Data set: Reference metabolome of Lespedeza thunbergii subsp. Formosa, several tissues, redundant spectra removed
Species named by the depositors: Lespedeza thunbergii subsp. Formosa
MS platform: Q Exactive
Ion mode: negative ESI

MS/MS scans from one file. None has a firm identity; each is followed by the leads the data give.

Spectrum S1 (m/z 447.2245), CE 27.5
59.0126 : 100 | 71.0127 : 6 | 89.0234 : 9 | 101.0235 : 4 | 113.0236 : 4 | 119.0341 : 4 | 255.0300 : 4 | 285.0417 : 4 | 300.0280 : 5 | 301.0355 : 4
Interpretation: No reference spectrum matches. Ranked ion formulas (unconfirmed): C22H31N4O6- (68% of fragment height).

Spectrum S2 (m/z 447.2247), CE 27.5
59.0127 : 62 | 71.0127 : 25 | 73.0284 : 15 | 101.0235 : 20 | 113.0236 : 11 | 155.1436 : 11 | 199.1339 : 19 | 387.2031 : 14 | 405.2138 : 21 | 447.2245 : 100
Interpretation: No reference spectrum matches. Ranked ion formulas (unconfirmed): C22H31N4O6- (100% of fragment height). Mass differences fit C2H2O to 405.2138, C2H4O2 to 387.2031.

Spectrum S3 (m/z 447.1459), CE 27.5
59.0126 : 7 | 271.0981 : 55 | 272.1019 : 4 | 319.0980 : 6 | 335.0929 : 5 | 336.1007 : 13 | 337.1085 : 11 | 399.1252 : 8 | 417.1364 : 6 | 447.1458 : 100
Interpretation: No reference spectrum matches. Ranked ion formulas (unconfirmed): C26H23O7- (87% of fragment height). Top candidate: [M-H]- of C26H24O7. Assuming C26H23O7-: assigned ions: 417.1364 C25H21O6-, 399.1252 C25H19O5-, 337.1085 C20H17O5-, 335.0929 C20H15O5-, 319.0980 C20H15O4-, 271.0981 C16H15O4-. Mass differences fit CH2O to 417.1364.

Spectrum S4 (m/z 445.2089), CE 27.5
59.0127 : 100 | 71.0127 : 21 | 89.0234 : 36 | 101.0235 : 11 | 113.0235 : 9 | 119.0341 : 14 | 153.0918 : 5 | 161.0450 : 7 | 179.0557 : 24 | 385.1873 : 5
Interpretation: Ion formula probably C21H33O10-. This spectrum alone may not be enough to confirm it.

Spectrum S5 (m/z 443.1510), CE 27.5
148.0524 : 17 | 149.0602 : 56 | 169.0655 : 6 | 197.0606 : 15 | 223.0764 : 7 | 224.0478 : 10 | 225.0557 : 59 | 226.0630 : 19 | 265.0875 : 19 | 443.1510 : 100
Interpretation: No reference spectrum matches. No confident formula.

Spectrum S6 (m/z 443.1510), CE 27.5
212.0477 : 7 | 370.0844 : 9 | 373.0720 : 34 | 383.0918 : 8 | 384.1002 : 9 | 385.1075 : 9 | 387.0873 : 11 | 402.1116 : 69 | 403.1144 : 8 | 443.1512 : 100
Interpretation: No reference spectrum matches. Ranked ion formulas (unconfirmed): C27H23O6- (80% of fragment height). Top candidate: [M-H]- of C27H24O6. Assuming C27H23O6-: main product ions: 387.0873 C23H15O6-, 385.1075 C24H17O5-, 383.0918 C24H15O5-, 373.0720 C22H13O6-.

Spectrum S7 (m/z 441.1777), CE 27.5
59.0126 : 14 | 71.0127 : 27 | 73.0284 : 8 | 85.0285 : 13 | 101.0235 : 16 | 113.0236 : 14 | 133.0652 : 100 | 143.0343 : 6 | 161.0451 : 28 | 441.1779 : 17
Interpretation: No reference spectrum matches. Ranked ion formulas (unconfirmed): C22H25N4O6- (94% of fragment height).

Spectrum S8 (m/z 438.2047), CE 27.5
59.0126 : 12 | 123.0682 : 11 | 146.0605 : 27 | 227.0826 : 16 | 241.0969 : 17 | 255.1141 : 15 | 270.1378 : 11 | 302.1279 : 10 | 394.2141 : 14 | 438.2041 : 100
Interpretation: Ion formula probably C24H28N3O5-.
Peak formulas, by exact mass: m/z 438.2041 C24H28N3O5- (precursor) | m/z 394.2141 C23H28N3O3- | m/z 302.1279 C16H18N2O4-• | m/z 270.1378 C16H18N2O2-• | m/z 255.1141 C15H15N2O2- | m/z 241.0969 C11H15NO5-• | m/z 227.0826 C13H11N2O2- | m/z 146.0605 C9H8NO- | m/z 123.0682 C7H9NO-•
